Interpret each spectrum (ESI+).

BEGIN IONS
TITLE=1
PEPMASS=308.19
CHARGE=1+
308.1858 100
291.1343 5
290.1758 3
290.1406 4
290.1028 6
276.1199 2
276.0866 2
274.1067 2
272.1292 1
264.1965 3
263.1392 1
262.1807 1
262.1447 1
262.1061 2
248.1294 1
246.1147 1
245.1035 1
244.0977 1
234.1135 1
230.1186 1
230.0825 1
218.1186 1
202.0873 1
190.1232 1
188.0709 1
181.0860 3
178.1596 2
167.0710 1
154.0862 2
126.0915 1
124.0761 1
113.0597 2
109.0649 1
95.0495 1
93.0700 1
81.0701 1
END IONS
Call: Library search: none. Formula: undetermined. By mass alone: 95.0495 C6H7O+, 93.0700 C7H9+, 81.0701 C6H9+. Retention 194 s.

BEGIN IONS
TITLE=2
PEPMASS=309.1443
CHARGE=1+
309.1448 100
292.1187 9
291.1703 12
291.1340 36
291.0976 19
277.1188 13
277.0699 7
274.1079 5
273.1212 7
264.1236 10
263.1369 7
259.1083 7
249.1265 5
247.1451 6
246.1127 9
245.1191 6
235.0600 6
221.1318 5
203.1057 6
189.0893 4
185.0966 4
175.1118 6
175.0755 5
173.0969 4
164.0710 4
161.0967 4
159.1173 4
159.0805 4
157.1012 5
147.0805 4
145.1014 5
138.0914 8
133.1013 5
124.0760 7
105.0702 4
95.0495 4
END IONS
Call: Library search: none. Formula: undetermined. By mass alone: 157.1012 C12H13+, 145.1014 C11H13+, 138.0914 C8H12NO+, 133.1013 C10H13+, 124.0760 C7H10NO+, 105.0702 C8H9+, 95.0495 C6H7O+. Retention 195 s.

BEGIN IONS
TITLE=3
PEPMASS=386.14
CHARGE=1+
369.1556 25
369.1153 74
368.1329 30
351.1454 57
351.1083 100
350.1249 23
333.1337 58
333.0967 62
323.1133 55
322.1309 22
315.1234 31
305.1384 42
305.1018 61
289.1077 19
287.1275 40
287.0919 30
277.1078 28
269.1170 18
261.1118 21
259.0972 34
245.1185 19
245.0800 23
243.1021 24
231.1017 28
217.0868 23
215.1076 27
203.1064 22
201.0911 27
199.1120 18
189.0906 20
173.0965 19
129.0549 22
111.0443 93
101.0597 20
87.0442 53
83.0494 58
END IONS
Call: Reads as metal adduct ion. Confidence 0.69. Retention 197 s.

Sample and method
Source given for the study: environmental samples
MS platform: Q Exactive
Material: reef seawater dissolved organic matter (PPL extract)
Setting: coral reef, Moorea
Extract: solid-phase extraction (PPL)
Dataset: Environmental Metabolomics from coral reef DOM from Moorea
